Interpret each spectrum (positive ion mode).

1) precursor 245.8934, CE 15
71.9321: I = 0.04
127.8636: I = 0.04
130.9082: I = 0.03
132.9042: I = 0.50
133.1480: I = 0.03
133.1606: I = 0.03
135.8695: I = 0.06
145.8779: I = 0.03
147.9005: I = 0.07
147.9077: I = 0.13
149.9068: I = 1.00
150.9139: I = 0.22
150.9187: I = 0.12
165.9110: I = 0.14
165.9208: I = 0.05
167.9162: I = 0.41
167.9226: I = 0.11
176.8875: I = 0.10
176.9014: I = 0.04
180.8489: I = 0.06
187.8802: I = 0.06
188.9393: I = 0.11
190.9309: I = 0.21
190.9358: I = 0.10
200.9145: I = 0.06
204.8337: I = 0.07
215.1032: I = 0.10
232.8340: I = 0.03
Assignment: Likely inorganic or metal-containing ion. Retention time: 14.5 min.

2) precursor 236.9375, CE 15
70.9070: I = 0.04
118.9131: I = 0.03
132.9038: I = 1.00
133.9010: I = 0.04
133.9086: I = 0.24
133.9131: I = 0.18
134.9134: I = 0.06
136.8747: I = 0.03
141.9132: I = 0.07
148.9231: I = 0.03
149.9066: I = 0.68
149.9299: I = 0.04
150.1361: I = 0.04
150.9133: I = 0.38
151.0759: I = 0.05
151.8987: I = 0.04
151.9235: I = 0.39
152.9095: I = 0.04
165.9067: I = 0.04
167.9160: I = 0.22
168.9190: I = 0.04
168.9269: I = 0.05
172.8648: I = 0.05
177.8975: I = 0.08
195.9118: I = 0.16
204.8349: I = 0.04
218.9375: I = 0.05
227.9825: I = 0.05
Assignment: Likely inorganic or metal-containing ion. Retention time: 14.5 min.

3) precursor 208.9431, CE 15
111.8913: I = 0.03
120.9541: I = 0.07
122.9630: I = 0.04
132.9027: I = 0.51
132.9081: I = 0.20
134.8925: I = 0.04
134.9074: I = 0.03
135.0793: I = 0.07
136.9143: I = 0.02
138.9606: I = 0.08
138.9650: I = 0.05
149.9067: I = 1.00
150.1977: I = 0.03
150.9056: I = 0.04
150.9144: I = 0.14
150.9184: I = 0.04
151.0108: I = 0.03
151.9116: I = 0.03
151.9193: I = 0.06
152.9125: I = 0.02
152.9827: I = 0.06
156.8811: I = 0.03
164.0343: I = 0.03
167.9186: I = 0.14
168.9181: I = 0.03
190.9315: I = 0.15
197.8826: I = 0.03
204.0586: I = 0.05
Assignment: Likely inorganic or metal-containing ion. Retention time: 14.6 min.

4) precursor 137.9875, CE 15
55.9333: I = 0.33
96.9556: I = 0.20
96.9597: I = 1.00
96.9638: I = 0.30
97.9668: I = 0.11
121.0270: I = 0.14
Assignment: Likely inorganic or metal-containing ion. Retention time: 14.6 min.

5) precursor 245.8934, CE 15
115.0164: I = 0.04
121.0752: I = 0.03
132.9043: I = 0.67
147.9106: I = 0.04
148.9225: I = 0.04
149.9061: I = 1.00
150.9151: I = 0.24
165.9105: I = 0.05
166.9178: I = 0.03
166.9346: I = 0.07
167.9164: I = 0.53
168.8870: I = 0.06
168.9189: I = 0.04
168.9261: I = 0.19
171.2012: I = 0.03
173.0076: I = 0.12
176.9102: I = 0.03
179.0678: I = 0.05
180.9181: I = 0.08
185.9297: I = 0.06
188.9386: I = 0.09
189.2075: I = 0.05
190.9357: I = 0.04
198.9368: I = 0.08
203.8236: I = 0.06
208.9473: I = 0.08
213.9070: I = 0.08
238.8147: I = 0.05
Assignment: Likely inorganic or metal-containing ion. Retention time: 14.6 min.

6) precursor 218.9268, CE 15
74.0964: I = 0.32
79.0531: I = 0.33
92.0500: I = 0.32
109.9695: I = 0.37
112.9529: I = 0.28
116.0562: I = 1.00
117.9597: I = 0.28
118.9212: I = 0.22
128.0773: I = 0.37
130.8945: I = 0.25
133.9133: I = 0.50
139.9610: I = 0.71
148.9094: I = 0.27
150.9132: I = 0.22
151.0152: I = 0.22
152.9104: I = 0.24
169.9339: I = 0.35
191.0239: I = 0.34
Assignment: Not annotated. Retention time: 14.6 min.

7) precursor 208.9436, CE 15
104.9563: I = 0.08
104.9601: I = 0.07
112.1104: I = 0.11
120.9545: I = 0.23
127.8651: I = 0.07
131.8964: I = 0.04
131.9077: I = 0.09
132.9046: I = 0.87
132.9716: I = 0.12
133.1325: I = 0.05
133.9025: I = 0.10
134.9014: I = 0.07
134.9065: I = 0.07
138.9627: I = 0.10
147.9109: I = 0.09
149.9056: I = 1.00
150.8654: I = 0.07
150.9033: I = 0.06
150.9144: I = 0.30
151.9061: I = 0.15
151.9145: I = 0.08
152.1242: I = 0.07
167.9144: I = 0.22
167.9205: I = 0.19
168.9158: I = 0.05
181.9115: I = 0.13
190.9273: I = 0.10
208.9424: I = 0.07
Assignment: Likely inorganic or metal-containing ion. Retention time: 14.7 min.

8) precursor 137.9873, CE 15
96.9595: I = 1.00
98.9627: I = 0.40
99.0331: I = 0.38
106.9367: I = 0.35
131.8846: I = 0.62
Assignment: Likely inorganic or metal-containing ion. This scan alone may not settle the call. Retention time: 14.7 min.

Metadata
Instrument: Waters SYNAPT G2-S
